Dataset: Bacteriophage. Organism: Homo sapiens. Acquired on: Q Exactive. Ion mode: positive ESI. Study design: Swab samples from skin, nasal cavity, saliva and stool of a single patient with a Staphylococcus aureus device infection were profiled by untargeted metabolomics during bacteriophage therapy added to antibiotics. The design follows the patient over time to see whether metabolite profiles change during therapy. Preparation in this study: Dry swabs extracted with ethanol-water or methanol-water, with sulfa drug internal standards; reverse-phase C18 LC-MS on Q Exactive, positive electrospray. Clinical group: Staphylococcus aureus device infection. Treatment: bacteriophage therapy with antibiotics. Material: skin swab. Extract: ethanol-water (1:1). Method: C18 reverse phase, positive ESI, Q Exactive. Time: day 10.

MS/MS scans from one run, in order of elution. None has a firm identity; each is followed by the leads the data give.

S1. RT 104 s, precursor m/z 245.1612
59.0233 5
61.0404 5
85.0399 100 C3H5N2O+
86.0968 17 C5H12N+
142.1233 11 C8H16NO+
185.0696 15
185.1288 27 C9H17N2O2+ (CH4N2O lost)
203.0595 10
Result: Tentative composition C10H21N4O3+. Estimated probability 0.62.

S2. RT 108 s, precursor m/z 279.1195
55.0184 22 C3H3O+
71.0942 15
81.0335 29 C5H5O+
132.0439 21
141.1668 13
151.0729 25 C7H12NaO2+
221.0470 15
221.1139 15
223.0947 100 C10H16NaO4+ (C3H4O lost)
241.0368 30
263.0898 63 C12H16NaO5+ (CH4 lost)
263.1226 18
269.2695 15
Result: Tentative composition C13H20NaO5+. This scan alone may not settle the call. Estimated probability 0.60.

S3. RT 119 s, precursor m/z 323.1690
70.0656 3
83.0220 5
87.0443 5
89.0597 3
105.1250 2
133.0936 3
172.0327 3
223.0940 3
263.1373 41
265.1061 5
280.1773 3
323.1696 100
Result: By mass alone: 89.0597 C4H9O2+, 87.0443 C4H7O2+, 70.0656 C4H8N+.

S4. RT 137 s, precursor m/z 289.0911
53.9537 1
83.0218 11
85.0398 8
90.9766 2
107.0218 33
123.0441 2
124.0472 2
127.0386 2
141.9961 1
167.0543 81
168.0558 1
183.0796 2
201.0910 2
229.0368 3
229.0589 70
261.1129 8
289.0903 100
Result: Candidate ion formulas, none certain: C11H14N4NaO4+ 0.10. By mass alone: 85.0398 C3H5N2O+.

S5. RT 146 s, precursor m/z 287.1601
61.0401 6
69.8883 2
83.9190 2
85.0399 100 C3H5N2O+
93.0705 2
97.0287 4
99.0557 8 C4H7N2O+
109.1016 2
111.0799 2
125.0962 2
139.1122 5 C9H15O+
145.0688 2
145.1017 2
149.0965 3
163.1120 8 C11H15O+
166.1221 2
172.0616 2
185.1176 7 C10H17O3+
199.0987 2
208.1335 7 C12H18NO2+ (CH5NO3 lost)
209.1145 9 C7H17N2O5+ (C6H6 lost)
225.0215 2
243.0311 4
245.0474 43
251.1393 15 C13H19N2O3+ (2 H2O lost)
263.0583 4
269.1503 15 C13H21N2O4+ (H2O lost)
287.1608 71 C13H23N2O5+ (precursor)
Result: Ion C13H23N2O5+, likely [M+H]+ of C13H22N2O5; structure open. Estimated probability 0.80.
Possible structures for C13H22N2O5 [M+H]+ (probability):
O=C(O)CCCCCCCC(C(=O)O)C1CNC(=O)N1 (in silico) (13%)
none of these (87%)

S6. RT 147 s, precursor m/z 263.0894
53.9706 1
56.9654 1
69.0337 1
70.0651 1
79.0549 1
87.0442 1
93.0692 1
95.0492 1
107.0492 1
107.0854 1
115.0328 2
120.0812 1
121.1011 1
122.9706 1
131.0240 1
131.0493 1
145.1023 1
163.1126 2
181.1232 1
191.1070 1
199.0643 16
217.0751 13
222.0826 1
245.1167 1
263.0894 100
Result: Tentative composition C12H16NaO5+. This ion alone may not settle the call.

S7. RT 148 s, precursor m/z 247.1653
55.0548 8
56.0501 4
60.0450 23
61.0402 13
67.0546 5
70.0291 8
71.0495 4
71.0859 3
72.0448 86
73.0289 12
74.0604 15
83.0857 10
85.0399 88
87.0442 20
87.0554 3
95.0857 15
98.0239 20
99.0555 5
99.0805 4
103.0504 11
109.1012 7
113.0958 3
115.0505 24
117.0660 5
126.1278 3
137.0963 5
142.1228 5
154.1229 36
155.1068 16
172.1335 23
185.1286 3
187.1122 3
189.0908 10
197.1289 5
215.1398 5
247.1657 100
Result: Candidate ion formulas, none certain: C11H23N2O4+ 0.63. If C11H23N2O4+: main product ions: 215.1398 C10H19N2O3+, 197.1289 C10H17N2O2+, 172.1335 C9H18NO2+, 155.1068 C9H15O2+, 154.1229 C9H16NO+, 142.1228 C8H16NO+, 137.0963 C9H13O+, 117.0660 C4H9N2O2+, 115.0505 C4H7N2O2+, 109.1012 C8H13+, 103.0504 C3H7N2O2+, 99.0805 C6H11O+, 99.0555 C4H7N2O+, 98.0239 C4H4NO2+, 95.0857 C7H11+, 85.0399 C3H5N2O+, 83.0857 C6H11+, 74.0604 C3H8NO+, 73.0289 C3H5O2+, 72.0448 C3H6NO+, 71.0495 C4H7O+, 70.0291 C3H4NO+, 67.0546 C5H7+, 60.0450 C2H6NO+, 56.0501 C3H6N+, 55.0548 C4H7+. Mass differences fit C2H5NO2 to 172.1335.

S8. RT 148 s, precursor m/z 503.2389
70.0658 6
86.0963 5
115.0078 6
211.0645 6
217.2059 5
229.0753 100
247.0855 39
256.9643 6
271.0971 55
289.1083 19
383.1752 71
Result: By mass alone: 86.0963 C5H12N+, 70.0658 C4H8N+.

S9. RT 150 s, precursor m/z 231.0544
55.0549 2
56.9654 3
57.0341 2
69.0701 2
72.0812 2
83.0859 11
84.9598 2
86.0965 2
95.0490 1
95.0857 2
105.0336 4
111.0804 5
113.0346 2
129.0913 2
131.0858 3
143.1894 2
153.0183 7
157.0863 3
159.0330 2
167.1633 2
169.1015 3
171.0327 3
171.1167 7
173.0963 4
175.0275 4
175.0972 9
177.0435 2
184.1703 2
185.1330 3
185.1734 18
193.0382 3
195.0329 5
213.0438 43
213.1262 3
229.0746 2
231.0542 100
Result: Mass differences fit H2O to 213.0438, 2 H2O to 195.0329. By mass alone: 157.0863 C8H13O3+, 111.0804 C7H11O+, 83.0859 C6H11+.

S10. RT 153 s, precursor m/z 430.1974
53.9748 2
74.0604 23 C3H8NO+
86.0969 4
87.0442 3
91.0545 2
119.0491 4
120.0809 17 C8H10N+
136.0759 100 C8H10NO+
146.0967 2
166.0865 24 C9H12NO2+
175.0865 3
192.1021 77 C11H14NO2+
202.0861 8 C12H12NO2+
221.1297 4 C12H17N2O2+
230.0815 4
237.1237 62 C12H17N2O3+
241.1477 2
247.1082 5 C13H15N2O3+
249.1230 4 C13H17N2O3+
265.1189 26 C13H17N2O4+
267.1341 22 C13H19N2O4+
277.1184 4 C14H17N2O4+
Result: Likely Tyr-Thr-Phe, CC(O)C(NC(=O)C(N)Cc1ccc(O)cc1)C(=O)NC(Cc1ccccc1)C(=O)O or a close isomer (C22H27N3O6, [M+H]+). Estimated probability 0.76.
Possible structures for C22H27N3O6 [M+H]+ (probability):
Tyr-Thr-Phe, CC(O)C(NC(=O)C(N)Cc1ccc(O)cc1)C(=O)NC(Cc1ccccc1)C(=O)O (76%)
none of these (24%)

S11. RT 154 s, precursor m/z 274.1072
60.0449 7 C2H6NO+
79.0546 5 C6H7+
84.0447 4 C4H6NO+
103.0544 37 C8H7+
105.0707 3 C8H9+
106.8537 3
107.0493 22 C7H7O+
121.0286 23 C7H5O2+
126.0553 59 C6H8NO2+
131.0492 40 C9H7O+
150.0551 4 C8H8NO2+
151.0399 5 C8H7O3+
151.1133 3
166.0503 4 C8H8NO3+
167.0343 11 C8H7O4+
179.0345 4 C9H7O4+ (C6H9N lost)
196.0612 5 C9H10NO4+ (C6H6 lost)
197.0447 8
210.1857 3
228.1959 4
274.1085 100 C15H16NO4+ (precursor)
Result: Composition C15H16NO4+; not identified further. This scan alone may not settle the call. Estimated probability 0.95.
Possible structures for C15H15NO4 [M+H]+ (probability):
Cc1cc(O)cc(=O)n1C(Cc1ccccc1)C(=O)O (17%)
Cc1c(O)c(=O)ccn1C(Cc1ccccc1)C(=O)O (14%)
none of these (69%)

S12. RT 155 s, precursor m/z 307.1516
70.0657 1
82.9363 1
86.0962 2
95.0485 1 C6H7O+
97.0279 1 C5H5O2+
99.0442 1 C5H7O2+
105.0913 1 C5H13O2+
107.0851 1 C8H11+
109.0284 1 C6H5O2+
127.0387 2 C6H7O3+
130.0492 1
135.0675 1
139.0503 3
163.1134 1
181.0495 2 C9H9O4+
184.9406 1
195.8063 1
225.8155 1
249.1101 23 C12H18NaO4+ (C3H6O lost)
289.1424 3 C15H22NaO4+ (H2O lost)
307.1514 100 C15H24NaO5+ (precursor)
Result: Tentative composition C15H24NaO5+. Estimated probability 0.65.

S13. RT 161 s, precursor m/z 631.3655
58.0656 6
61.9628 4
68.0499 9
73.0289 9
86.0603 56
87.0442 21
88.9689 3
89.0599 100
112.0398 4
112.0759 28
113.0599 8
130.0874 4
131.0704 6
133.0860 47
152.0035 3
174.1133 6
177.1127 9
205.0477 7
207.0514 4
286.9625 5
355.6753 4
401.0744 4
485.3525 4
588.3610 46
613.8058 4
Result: Candidate ion formulas, none certain: C27H55N2O14+ 0.16. Mass differences fit HNCO to 588.3610. By mass alone: 174.1133 C8H16NO3+, 133.0860 C6H13O3+, 131.0704 C6H11O3+, 113.0599 C6H9O2+, 112.0759 C6H10NO+, 89.0599 C4H9O2+, 87.0442 C4H7O2+, 86.0603 C4H8NO+, 73.0289 C3H5O2+, 68.0499 C4H6N+, 58.0656 C3H8N+. Possible markers: 133.0860 (polyethylene glycol unit), 89.0599 (polyethylene glycol unit).

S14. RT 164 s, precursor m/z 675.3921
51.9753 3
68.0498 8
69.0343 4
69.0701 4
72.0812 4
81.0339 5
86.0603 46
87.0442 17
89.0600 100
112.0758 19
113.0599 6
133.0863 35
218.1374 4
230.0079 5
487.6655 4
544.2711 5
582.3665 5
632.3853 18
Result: Mass differences fit HNCO to 632.3853. By mass alone: 133.0863 C6H13O3+, 113.0599 C6H9O2+, 112.0758 C6H10NO+, 89.0600 C4H9O2+, 87.0442 C4H7O2+, 86.0603 C4H8NO+, 68.0498 C4H6N+. Possible markers: 133.0863 (polyethylene glycol unit), 89.0600 (polyethylene glycol unit).

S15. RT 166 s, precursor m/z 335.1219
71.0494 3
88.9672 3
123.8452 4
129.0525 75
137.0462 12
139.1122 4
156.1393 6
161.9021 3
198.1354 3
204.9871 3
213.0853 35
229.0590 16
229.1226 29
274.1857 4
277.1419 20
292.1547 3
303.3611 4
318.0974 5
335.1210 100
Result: By mass alone: 139.1122 C9H15O+, 137.0462 C5H5N4O+.

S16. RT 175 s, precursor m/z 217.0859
61.0401 2
69.0703 1
79.0546 1
95.0857 1
97.0396 1
97.1014 1
107.0491 1
107.0856 1
112.1123 1
128.0617 2
128.1435 3
129.0701 1
130.1228 1
131.0857 1
138.1280 2
139.1118 4
156.0571 33 C11H8O+•
156.1385 5
157.0644 2 C11H9O+ (C2H4O2 lost)
159.1167 1
173.0597 1
174.0679 2
181.1335 7
184.0519 6 C12H8O2+•
186.0673 1
199.1441 2
202.0626 18 C12H10O3+•
217.0863 100 C13H13O3+ (precursor)
Result: Composition C13H13O3+; not identified further. This scan alone may not settle the call. Estimated probability 0.98.
Possible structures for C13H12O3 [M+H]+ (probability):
COc1ccc2ccccc(=O)c2c1OC (in silico) (13%)
none of these (87%)
